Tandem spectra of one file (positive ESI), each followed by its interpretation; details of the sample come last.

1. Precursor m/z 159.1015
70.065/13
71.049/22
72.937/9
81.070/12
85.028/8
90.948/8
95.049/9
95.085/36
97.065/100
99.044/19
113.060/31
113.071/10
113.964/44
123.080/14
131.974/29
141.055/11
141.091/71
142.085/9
Neutral losses: H2O to 141.091, 2 H2O to 123.080, C2H6O to 113.060, CH2O2 + H2O to 95.085. Low-mass fragments fit 141.091 C8H13O2+, 113.071 C5H9N2O+, 113.060 C6H9O2+, 99.044 C5H7O2+, 97.065 C6H9O+, 95.085 C7H11+, 85.028 C4H5O2+, 81.070 C6H9+, 71.049 C4H7O+. tR 28 s.

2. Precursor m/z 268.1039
73.028/10 "C3H5O2+ (loss of C7H9N5O2)"
81.070/8 "C6H9+ (loss of C4H5N5O4)"
89.060/12 "C4H9O2+ (loss of C6H5N5O2)"
95.049/8 "C6H7O+ (loss of C4H7N5O3)"
95.085/8 "C7H11+ (loss of C3H3N5O4)"
97.065/7 "C6H9O+ (loss of C4H5N5O3)"
99.044/11 "C5H7O2+ (loss of C5H7N5O2)"
109.065/7 "C7H9O+ (loss of C3H5N5O3)"
113.964/13
125.060/9 "C7H9O2+ (loss of C3H5N5O2)"
131.974/10
136.062/100 "C5H6N5+ (loss of C5H8O4)"
152.057/12 "C5H6N5O+ (loss of C5H8O3)"
177.054/16
204.979/9
207.063/9
207.100/7
227.995/38
Tentative composition C10H14N5O4+. Confidence 0.59. tR 29 s.

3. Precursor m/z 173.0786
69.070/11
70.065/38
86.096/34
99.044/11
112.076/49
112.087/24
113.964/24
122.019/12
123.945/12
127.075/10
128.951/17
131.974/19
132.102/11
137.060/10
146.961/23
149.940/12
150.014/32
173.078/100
Low-mass fragments fit 112.087 C5H10N3+, 99.044 C5H7O2+, 70.065 C4H8N+. Often a marker: 70.065 (proline immonium); isomers are possible. tR 26 s.

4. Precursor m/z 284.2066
89.060/57 "C4H9O2+ (loss of C8H21NO4)"
99.044/2
107.070/2
133.086/46 "C6H13O3+ (loss of C6H17NO3)"
151.097/5 "C6H15O4+ (loss of C6H15NO2)"
152.057/69
153.042/3
153.061/2
177.112/9
195.123/4
239.149/100 "C10H23O6+ (loss of C2H7N)"
240.152/6
242.995/3
253.085/3
261.007/2
Tentative composition C12H30NO6+. Confidence 0.58. tR 29 s.
Ranked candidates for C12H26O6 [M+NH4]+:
3,6,9,12,15-Pentaoxaheptadecan-1-ol, CCOCCOCCOCCOCCOCCO 0.26
something else 0.74

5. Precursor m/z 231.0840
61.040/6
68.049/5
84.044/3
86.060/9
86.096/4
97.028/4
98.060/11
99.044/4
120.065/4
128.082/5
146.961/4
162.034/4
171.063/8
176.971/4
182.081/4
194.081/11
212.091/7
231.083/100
Neutral losses: C2H4O2 to 171.063. Low-mass fragments fit 128.082 C5H10N3O+, 120.065 C4H10NO3+, 98.060 C5H8NO+, 86.060 C4H8NO+, 84.044 C4H6NO+, 68.049 C4H6N+. Often a marker: 84.044 (glutamate or glutamine fragment); isomers are possible. tR 26 s.

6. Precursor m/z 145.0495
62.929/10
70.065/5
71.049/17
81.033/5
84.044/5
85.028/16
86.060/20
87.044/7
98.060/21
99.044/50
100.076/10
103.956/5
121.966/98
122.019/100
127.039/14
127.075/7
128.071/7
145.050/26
Ion formula C6H9O4+; adduct and structure open. Some main peaks are unassigned, so the spectrum may be mixed. tR 27 s.

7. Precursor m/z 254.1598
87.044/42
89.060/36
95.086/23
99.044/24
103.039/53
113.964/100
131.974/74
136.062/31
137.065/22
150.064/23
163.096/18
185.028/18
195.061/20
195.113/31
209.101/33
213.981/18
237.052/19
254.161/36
Tentative composition C10H24NO6+. This scan alone may not settle the call. tR 25 s.

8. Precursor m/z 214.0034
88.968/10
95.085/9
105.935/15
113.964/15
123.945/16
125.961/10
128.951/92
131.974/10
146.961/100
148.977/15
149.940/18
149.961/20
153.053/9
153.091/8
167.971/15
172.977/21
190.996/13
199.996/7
Reads as inorganic or metal-containing ion. Confidence 0.80. tR 27 s.

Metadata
Source given for the study: built environment
Acquired on: Q Exactive
Study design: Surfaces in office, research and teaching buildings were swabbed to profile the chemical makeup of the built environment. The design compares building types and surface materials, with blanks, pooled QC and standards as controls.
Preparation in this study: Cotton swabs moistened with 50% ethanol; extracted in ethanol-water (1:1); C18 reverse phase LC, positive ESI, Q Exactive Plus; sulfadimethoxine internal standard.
Run details: material: metal surface swab; extract: 50% ethanol; setting: office building; method: C18 positive ESI Q Exactive Plus; surface location: elevator_DoorClose
Study: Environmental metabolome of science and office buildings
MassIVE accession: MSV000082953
